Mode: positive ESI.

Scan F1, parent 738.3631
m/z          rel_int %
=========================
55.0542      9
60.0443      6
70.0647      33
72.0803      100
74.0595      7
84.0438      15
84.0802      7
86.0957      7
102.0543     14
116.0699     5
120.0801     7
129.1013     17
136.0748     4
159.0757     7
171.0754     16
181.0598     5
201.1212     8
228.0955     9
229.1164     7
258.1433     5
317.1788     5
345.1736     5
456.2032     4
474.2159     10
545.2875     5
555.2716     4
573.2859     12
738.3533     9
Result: Low-mass fragments fit 171.0754 C7H11N2O3+, 159.0757 C6H11N2O3+, 120.0801 C8H10N+, 102.0543 C4H8NO2+, 86.0957 C5H12N+, 84.0802 C5H10N+, 84.0438 C4H6NO+, 74.0595 C3H8NO+, 72.0803 C4H10N+, 70.0647 C4H8N+, 60.0443 C2H6NO+, 55.0542 C4H7+. Eluted at 4.1 min.

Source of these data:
Organism: Homo sapiens
Mass spectrometer: Q Exactive
Clinical group: cystic fibrosis
Treatment: before Trikafta
Dataset: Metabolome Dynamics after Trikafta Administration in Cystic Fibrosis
